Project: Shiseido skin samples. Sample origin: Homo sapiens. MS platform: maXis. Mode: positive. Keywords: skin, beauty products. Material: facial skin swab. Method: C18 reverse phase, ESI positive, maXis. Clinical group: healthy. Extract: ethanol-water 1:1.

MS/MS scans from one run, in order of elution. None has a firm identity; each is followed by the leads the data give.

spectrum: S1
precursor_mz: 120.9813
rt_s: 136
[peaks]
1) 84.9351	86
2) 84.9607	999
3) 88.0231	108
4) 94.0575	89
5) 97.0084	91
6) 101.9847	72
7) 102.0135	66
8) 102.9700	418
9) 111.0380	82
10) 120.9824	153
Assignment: Likely inorganic or metal-containing ion. This scan alone may not settle the call.

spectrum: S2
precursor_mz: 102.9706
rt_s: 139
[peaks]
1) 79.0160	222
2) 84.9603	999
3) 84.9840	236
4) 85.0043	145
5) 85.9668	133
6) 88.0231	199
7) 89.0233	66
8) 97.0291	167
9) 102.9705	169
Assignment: Likely inorganic or metal-containing ion. This scan alone may not settle the call.

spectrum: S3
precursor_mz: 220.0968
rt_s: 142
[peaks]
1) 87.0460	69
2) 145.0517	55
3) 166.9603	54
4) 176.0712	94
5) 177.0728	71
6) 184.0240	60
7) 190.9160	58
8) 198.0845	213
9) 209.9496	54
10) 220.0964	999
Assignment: Tentative composition C12H14NO3+. This scan alone may not settle the call.

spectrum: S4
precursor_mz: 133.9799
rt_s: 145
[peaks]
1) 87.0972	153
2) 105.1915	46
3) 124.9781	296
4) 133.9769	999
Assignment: Likely inorganic or metal-containing ion. This scan alone may not settle the call.

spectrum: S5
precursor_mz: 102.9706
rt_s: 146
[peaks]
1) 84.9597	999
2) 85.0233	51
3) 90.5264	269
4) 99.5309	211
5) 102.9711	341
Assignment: Likely inorganic or metal-containing ion. This scan alone may not settle the call.

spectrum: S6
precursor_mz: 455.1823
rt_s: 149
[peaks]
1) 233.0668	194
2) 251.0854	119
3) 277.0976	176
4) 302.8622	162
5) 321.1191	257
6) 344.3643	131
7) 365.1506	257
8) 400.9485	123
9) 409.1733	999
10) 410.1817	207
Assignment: Ranked ion formulas (unconfirmed): C24H27N2O7+, score 0.50. Top candidate: [M+H]+ of C24H26N2O7. Assuming C24H27N2O7+: peaks explained: 409.1733 C23H25N2O5+, 365.1506 C21H21N2O4+, 277.0976 C17H13N2O2+, 251.0854 C8H15N2O7+, 233.0668 C9H13O7+. Losses from the precursor: CH2O2 to 409.1733.

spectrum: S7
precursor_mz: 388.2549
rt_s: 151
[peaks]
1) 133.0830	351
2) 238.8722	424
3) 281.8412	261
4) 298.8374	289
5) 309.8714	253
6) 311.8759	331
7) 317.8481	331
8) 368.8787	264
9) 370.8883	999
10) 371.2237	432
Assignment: Tentative composition C16H38NO9+. This scan alone may not settle the call. Much of the strong signal is not assigned to this ion.

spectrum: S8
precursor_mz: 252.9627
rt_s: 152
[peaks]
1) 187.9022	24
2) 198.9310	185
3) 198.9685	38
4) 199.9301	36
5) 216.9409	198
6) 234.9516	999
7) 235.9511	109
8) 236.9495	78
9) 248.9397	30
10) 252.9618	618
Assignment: Likely inorganic or metal-containing ion.
